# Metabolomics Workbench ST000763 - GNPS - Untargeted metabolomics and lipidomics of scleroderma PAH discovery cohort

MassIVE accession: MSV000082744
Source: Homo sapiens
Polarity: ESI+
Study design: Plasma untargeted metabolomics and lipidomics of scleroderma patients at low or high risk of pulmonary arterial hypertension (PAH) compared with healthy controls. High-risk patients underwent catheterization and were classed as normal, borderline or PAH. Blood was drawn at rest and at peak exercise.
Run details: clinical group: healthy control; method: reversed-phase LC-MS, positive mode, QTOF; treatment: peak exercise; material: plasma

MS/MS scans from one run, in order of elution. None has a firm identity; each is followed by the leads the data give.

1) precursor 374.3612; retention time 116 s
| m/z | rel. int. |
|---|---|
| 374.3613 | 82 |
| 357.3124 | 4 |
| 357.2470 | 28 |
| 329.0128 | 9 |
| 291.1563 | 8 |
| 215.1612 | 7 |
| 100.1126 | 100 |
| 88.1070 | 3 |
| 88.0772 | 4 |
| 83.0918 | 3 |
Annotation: Tentative composition C22H48NO3+. This scan alone may not settle the call.
Possible structures for C22H44O3 [M+NH4]+ (probability): Methyl 21-hydroxyheneicosanoate, COC(=O)CCCCCCCCCCCCCCCCCCCCO 10%; 22-hydroxydocosanoate, O=C(O)CCCCCCCCCCCCCCCCCCCCCO 6%; not listed 84%
Peak formulas, by exact mass: 100.1126 = C6H14N+; 374.3613 = C22H48NO3+ (precursor)

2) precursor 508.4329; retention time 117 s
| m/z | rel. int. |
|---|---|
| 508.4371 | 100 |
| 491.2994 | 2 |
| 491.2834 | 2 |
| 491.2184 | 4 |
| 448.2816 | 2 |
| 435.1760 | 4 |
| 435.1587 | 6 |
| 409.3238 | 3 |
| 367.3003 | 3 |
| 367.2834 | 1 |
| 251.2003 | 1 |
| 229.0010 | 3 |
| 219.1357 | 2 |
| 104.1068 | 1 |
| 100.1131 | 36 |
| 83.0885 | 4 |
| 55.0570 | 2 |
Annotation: Fragments with one fitting formula: 100.1131 C6H14N+. Formula candidates: C31H58NO4+ (score 0.11, explains 31%). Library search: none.

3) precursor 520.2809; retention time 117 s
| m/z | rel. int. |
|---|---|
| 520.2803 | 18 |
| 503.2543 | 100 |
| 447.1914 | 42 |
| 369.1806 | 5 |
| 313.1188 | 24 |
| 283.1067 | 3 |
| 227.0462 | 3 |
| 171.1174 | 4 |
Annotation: Mass differences fit NH3 to 503.2543. Formula candidates: C30H38N3O5+ (score 0.34, explains 90%); C25H43N3NaO5S+ (score 0.13, explains 97%). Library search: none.
